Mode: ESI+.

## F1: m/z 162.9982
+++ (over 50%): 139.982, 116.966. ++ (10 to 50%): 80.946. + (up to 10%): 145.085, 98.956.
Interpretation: Reads as inorganic or metal-containing ion. Estimated probability 0.80. It comes off at 184 s.

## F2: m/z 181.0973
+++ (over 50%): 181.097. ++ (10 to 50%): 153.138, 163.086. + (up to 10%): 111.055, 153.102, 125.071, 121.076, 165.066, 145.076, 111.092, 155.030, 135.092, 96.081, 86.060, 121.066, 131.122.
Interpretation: The ion is C9H13N2O2+. Estimated probability 0.99. It comes off at 186 s.
Peak formulas, by exact mass: 86.060 C4H8NO+ (loss of C5H5NO); 96.081 C6H10N+ (loss of C3H3NO2); 111.055 C5H7N2O+ (loss of C4H6O); 111.092 C6H11N2+ (loss of C3H2O2); 121.076 C7H9N2+ (loss of C2H4O2); 125.071 C6H9N2O+ (loss of C3H4O); 135.092 C8H11N2+ (loss of CH2O2); 145.076 C9H9N2+ (loss of 2 H2O); 153.102 C8H13N2O+ (loss of CO); 163.086 C9H11N2O+ (loss of H2O); 165.066 C8H9N2O2+ (loss of CH4); 181.097 precursor

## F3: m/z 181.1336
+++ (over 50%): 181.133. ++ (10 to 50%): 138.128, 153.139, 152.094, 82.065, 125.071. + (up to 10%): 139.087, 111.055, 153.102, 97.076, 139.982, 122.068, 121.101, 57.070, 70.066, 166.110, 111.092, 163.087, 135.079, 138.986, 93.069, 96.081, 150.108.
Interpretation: Tentative composition C10H17N2O+. Estimated probability 0.85. It comes off at 187 s.
Peak formulas, by exact mass: 57.070 C4H9+ (loss of C6H8N2O); 70.066 C4H8N+ (loss of C6H9NO); 82.065 C5H8N+ (loss of C5H9NO); 93.069 C7H9+ (loss of C3H8N2O); 96.081 C6H10N+ (loss of C4H7NO); 97.076 C5H9N2+ (loss of C5H8O); 111.055 C5H7N2O+ (loss of C5H10); 111.092 C6H11N2+ (loss of C4H6O); 121.101 C9H13+ (loss of CH4N2O); 125.071 C6H9N2O+ (loss of C4H8); 138.128 C9H16N+ (loss of HNCO); 139.087 C7H11N2O+ (loss of C3H6); 152.094 C8H12N2O+•; 153.102 C8H13N2O+ (loss of C2H4); 153.139 C9H17N2+ (loss of CO); 181.133 precursor

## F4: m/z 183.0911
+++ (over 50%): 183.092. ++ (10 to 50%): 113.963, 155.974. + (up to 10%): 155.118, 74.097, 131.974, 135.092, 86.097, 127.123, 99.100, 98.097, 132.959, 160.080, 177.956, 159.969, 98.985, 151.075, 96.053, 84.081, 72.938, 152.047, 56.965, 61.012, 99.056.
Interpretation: By mass alone: 135.092 C8H11N2+, 86.097 C5H12N+, 74.097 C4H12N+. Possible markers: 86.097 (leucine or isoleucine immonium). No confident formula. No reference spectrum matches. It comes off at 192 s.

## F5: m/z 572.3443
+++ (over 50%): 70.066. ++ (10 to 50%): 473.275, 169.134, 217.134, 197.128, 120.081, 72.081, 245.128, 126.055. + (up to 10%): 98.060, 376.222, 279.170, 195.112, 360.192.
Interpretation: [M+H]+ of C30H45N5O6; a weak lead is CC(C)CC(NC(=O)C(Cc1ccccc1)NC(=O)C1CCCN1C(=O)C1CCCN1C(=O)C(N)C(C)C)C(=O)O or something close to it. Class: Polypeptides. Estimated probability 0.61. It comes off at 192 s.
Chance of each structure for C30H45N5O6 [M+H]+: CC(C)CC(NC(=O)C(Cc1ccccc1)NC(=O)C1CCCN1C(=O)C1CCCN1C(=O)C(N)C(C)C)C(=O)O (61%); other (39%)
Peak formulas, by exact mass: 70.066 C4H8N+; 72.081 C4H10N+; 98.060 C5H8NO+; 120.081 C8H10N+; 126.055 C6H8NO2+; 169.134 C9H17N2O+; 197.128 C10H17N2O2+; 217.134 C13H17N2O+; 245.128 C14H17N2O2+; 279.170 C15H23N2O3+; 473.275 C25H37N4O5+ (loss of C5H9NO)

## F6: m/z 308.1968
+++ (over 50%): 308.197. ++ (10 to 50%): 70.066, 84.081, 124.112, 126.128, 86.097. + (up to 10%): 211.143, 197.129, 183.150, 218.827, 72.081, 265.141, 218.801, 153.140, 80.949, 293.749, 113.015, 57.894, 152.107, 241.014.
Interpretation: C16H26N3O3+; most likely C16H25N3O3 as [M+H]+. No structure assigned. Estimated probability 0.72. It comes off at 193 s.
Chance of each structure for C16H25N3O3 [M+H]+: CC(C)C1C(=O)N2CCCC2C(=O)N2CCCC2C(=O)N1C (in silico) (13%); other (87%)
Peak formulas, by exact mass: 70.066 C4H8N+; 72.081 C4H10N+; 84.081 C5H10N+; 86.097 C5H12N+; 124.112 C8H14N+ (loss of C8H12N2O3); 126.128 C8H16N+ (loss of C8H10N2O3); 152.107 C9H14NO+ (loss of C7H12N2O2); 153.140 C9H17N2+ (loss of C7H9NO3); 183.150 C10H19N2O+ (loss of C6H7NO2); 197.129 C10H17N2O2+ (loss of C6H9NO); 211.143 C11H19N2O2+ (loss of C5H7NO); 265.141 C13H19N3O3+•; 308.197 precursor

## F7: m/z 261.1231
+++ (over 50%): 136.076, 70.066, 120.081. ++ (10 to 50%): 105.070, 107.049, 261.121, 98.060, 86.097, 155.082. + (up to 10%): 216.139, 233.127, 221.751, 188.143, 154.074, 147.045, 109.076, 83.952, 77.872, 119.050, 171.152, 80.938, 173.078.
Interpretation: Likely cyclo(tyrosyl-prolyl), O=C1NC(Cc2ccc(O)cc2)C(=O)N2CCCC12 or a close isomer (C14H16N2O3, [M+H]+). Class: Carboxylic acids and derivatives. Estimated probability 0.89. It comes off at 194 s.
Chance of each structure for C14H16N2O3 [M+H]+: cyclo(tyrosyl-prolyl), O=C1NC(Cc2ccc(O)cc2)C(=O)N2CCCC12 (89%); O=C1NC2CCCN(C2=O)C1Cc1ccc(O)cc1 (6%); other (5%)
Peak formulas, by exact mass: 70.066 C4H8N+ (loss of C10H9NO3); 86.097 C5H12N+ (loss of C9H5NO3); 98.060 C5H8NO+ (loss of C9H9NO2); 105.070 C8H9+ (loss of C6H8N2O3); 107.049 C7H7O+ (loss of C7H10N2O2); 109.076 C6H9N2+ (loss of C8H8O3); 119.050 C8H7O+ (loss of C6H10N2O2); 120.081 C8H10N+ (loss of C6H7NO3); 136.076 C8H10NO+ (loss of C6H7NO2); 147.045 C9H7O2+ (loss of C5H10N2O); 155.082 C7H11N2O2+ (loss of C7H6O); 261.121 precursor

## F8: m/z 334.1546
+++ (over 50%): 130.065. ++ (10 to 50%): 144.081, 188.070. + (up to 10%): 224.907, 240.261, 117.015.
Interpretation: [M+H]+ of C20H19N3O2; best candidate, uncertain: O=C(O)C(Cc1c[nH]c2ccccc12)NCc1c[nH]c2ccccc12. Estimated probability 0.66. It comes off at 195 s.
Chance of each structure for C20H19N3O2 [M+H]+: O=C(O)C(Cc1c[nH]c2ccccc12)NCc1c[nH]c2ccccc12 (66%); other (34%)
Peak formulas, by exact mass: 130.065 C9H8N+; 144.081 C10H10N+ (loss of C10H10N2O2); 188.070 C11H10NO2+ (loss of C9H10N2)

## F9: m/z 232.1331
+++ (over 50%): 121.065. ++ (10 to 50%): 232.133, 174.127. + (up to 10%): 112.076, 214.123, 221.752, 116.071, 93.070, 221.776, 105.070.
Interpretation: [M+H]+ of C14H17NO2; best candidate, uncertain: N-[2-(4-hydroxyphenyl)ethyl]hex-5-ynamide, C#CCCCC(=O)NCCc1ccc(O)cc1. Estimated probability 0.56. It comes off at 198 s.
Chance of each structure for C14H17NO2 [M+H]+: N-[2-(4-hydroxyphenyl)ethyl]hex-5-ynamide, C#CCCCC(=O)NCCc1ccc(O)cc1 (56%); other (44%)
Peak formulas, by exact mass: 93.070 C7H9+ (loss of C7H9NO2); 112.076 C6H10NO+ (loss of C8H8O); 116.071 C5H10NO2+ (loss of C9H8); 121.065 C8H9O+ (loss of C6H9NO); 174.127 C12H16N+ (loss of C2H2O2); 214.123 C14H16NO+ (loss of H2O); 232.133 precursor

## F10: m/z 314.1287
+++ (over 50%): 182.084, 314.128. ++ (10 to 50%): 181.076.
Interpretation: C20H16N3O+; most likely C20H15N3O as [M+H]+. No structure assigned. Estimated probability 0.74. It comes off at 200 s.
Chance of each structure for C20H15N3O [M+H]+: 3-(9H-pyrido[3,4-b]indol-1-ylmethyl)-1,3-dihydroindol-2-one, O=C1Nc2ccccc2C1Cc1nccc2c1[nH]c1ccccc12 (46%); other (54%)
Peak formulas, by exact mass: 181.076 C12H9N2+ (loss of C8H7NO); 182.084 C12H10N2+•; 314.128 precursor

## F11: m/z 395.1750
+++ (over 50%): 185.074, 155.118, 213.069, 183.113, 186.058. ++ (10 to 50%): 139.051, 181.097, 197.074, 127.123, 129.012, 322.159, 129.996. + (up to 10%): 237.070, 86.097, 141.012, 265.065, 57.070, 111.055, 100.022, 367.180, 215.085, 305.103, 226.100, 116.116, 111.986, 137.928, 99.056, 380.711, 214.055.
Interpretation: By mass alone: 155.118 C8H15N2O+, 139.051 C6H7N2O2+, 127.123 C7H15N2+, 86.097 C5H12N+. Tentative formulas, best first: C18H27N4O4S+ 0.10. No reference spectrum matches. It comes off at 200 s.

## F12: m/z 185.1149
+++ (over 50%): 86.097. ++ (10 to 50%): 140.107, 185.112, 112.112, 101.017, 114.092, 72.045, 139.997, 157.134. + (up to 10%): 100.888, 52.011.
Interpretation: By mass alone: 140.107 C8H14NO+, 114.092 C6H12NO+, 112.112 C7H14N+. No confident formula. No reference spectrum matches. It comes off at 202 s.

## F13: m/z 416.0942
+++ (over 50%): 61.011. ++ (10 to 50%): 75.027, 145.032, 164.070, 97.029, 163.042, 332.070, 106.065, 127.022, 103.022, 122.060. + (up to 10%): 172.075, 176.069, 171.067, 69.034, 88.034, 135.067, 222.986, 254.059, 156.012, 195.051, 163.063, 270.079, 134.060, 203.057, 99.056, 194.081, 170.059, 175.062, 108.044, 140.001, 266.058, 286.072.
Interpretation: C16H22N3O6S2+; most likely C16H21N3O6S2 as [M+H]+. No structure assigned. Estimated probability 0.85. It comes off at 202 s.
Chance of each structure for C16H21N3O6S2 [M+H]+: CSCC1OC(Nc2ccc(S(=O)(=O)Nc3cc(C)on3)cc2)C(O)C1O (in silico) (17%); other (83%)
Peak formulas, by exact mass: 61.011 C2H5S+; 69.034 C4H5O+; 75.027 C3H7S+; 97.029 C5H5O2+; 103.022 C4H7OS+; 106.065 C7H8N+; 122.060 C7H8NO+; 127.022 C6H7OS+; 134.060 C8H8NO+; 145.032 C6H9O2S+; 156.012 C6H6NO2S+; 164.070 C9H10NO2+; 172.075 C11H10NO+; 195.051 C7H15O2S2+; 254.059 C10H12N3O3S+ (loss of C6H10O3S); 332.070 C15H14N3O4S+ (loss of CH8O2S)

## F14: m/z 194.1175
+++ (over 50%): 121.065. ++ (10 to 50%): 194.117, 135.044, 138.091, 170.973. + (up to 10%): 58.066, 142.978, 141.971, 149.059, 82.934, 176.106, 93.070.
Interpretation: C11H16NO2+; most likely C11H15NO2 as [M+H]+. No structure assigned. Estimated probability 0.73. It comes off at 203 s.
Peak formulas, by exact mass: 58.066 C3H8N+ (loss of C8H8O2); 121.065 C8H9O+ (loss of C3H7NO); 135.044 C8H7O2+ (loss of C3H9N); 138.091 C8H12NO+ (loss of C3H4O); 149.059 C9H9O2+ (loss of C2H7N); 194.117 precursor

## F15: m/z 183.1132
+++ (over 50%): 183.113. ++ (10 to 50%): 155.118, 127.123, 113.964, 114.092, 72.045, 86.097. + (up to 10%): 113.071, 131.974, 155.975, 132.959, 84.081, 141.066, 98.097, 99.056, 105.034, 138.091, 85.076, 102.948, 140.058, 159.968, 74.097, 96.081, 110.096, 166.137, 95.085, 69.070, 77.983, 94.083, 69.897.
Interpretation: Tentative composition C9H15N2O2+. This spectrum alone may not be enough to confirm it. Estimated probability 0.67. It comes off at 203 s.
Chance of each structure for C9H14N2O2 [M+H]+: Cyclo(dehydroala-Leu), C=C1NC(=O)C(CC(C)C)NC1=O (14%); Cyclo-(dehydroAla-Ile), C=C1NC(=O)C(C(C)CC)NC1=O (3%); other (83%)
Peak formulas, by exact mass: 69.070 C5H9+ (loss of C4H6N2O2); 72.045 C3H6NO+ (loss of C6H9NO); 74.097 C4H12N+ (loss of C5H3NO2); 84.081 C5H10N+ (loss of C4H5NO2); 85.076 C4H9N2+ (loss of C5H6O2); 86.097 C5H12N+ (loss of C4H3NO2); 95.085 C7H11+ (loss of C2H4N2O2); 96.081 C6H10N+ (loss of C3H5NO2); 98.097 C6H12N+ (loss of C3H3NO2); 99.056 C4H7N2O+ (loss of C5H8O); 105.034 C7H5O+ (loss of C2H10N2O); 110.096 C7H12N+ (loss of C2H3NO2); 113.071 C5H9N2O+ (loss of C4H6O); 114.092 C6H12NO+ (loss of C3H3NO); 127.123 C7H15N2+ (loss of C2O2); 138.091 C8H12NO+ (loss of CH3NO); 141.066 C6H9N2O2+ (loss of C3H6); 155.118 C8H15N2O+ (loss of CO); 183.113 precursor

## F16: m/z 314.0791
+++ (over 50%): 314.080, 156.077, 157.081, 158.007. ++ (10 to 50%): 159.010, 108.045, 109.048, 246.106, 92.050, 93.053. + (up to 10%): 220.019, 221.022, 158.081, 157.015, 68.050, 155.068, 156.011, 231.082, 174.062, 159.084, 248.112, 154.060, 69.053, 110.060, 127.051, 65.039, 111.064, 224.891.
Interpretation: By mass alone: 156.077 C6H10N3O2+, 108.045 C6H6NO+, 92.050 C6H6N+. No confident formula. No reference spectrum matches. It comes off at 204 s.

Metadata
Organism or sample type: Bacillus subtilis
MS platform: Q Exactive HF
Preparation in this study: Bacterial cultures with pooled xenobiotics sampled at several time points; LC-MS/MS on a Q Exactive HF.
Method: Q Exactive HF
Time: time point 9
Dataset: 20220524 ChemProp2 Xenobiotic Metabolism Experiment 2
